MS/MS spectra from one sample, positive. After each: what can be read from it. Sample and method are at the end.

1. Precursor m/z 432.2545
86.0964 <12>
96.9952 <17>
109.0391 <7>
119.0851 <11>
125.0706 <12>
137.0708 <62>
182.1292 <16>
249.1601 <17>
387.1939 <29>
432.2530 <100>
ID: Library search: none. No formula scored well. Small ions: 137.0708 C7H9N2O+, 125.0706 C6H9N2O+, 119.0851 C9H11+, 86.0964 C5H12N+. Often a marker: 86.0964 (leucine or isoleucine immonium); isomers are possible. Retention 12.8 min.

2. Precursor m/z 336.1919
86.0965 <15> (C5H12N+)
106.0649 <2>
120.0808 <100> (C8H10N+)
132.1022 <7> (C6H14NO2+)
143.1180 <13> (C7H15N2O+)
166.0864 <2>
177.1023 <17> (C10H13N2O+)
189.1231 <8> (C8H17N2O3+)
205.0969 <11> (C11H13N2O2+)
336.1895 <33> (precursor)
ID: Tentatively Gly-Leu-Phe, CC(C)CC(NC(=O)CN)C(=O)NC(Cc1ccccc1)C(=O)O or a related isomer (C17H25N3O4, [M+H]+). Retention 8.1 min.
Ranked candidates for C17H25N3O4 [M+H]+: Gly-Leu-Phe, CC(C)CC(NC(=O)CN)C(=O)NC(Cc1ccccc1)C(=O)O: 0.29 | Gly-Phe-Leu, CC(C)CC(NC(=O)C(Cc1ccccc1)NC(=O)CN)C(=O)O: 0.05 | Gly-Phe-Ile, CCC(C)C(NC(=O)C(Cc1ccccc1)NC(=O)CN)C(=O)O: 0.05 | Gly-Ile-Phe, CCC(C)C(NC(=O)CN)C(=O)NC(Cc1ccccc1)C(=O)O: 0.05 | not listed: 0.56

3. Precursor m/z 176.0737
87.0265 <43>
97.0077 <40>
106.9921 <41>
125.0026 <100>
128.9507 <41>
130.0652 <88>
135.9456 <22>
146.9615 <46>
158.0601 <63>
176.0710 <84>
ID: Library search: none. No formula scored well. Retention 6.0 min.

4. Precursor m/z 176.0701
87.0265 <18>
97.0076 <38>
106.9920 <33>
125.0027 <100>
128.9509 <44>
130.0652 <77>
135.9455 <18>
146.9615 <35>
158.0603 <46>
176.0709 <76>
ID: Ion formula C10H10NO2+; adduct and structure open. Much of the strong signal is not assigned to this ion. Retention 6.1 min.

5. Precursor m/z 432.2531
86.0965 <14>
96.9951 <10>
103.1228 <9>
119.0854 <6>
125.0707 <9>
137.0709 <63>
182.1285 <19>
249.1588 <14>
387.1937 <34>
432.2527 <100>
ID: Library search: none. Ranked ion formulas (unconfirmed): C20H38N3O5S+, score 0.29. Small ions: 137.0709 C7H9N2O+, 125.0707 C6H9N2O+, 119.0854 C9H11+, 103.1228 C5H15N2+, 86.0965 C5H12N+. Often a marker: 86.0965 (leucine or isoleucine immonium); isomers are possible. Retention 12.9 min.

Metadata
Listed for the study as a whole: Penicillium, Ampelomyces
Acquired on: Q Exactive
Preparation in this study: Fungal mycelium culture extract, LC-MS/MS on Q Exactive with Scherzo column and inclusion list for leucinostatins and streptomycins; inter-sample blank injections.
Material: fungal mycelium culture extract
Time: 1 week
Method: Q Exactive, Scherzo column
Study: Fungal symbiont annotation validation
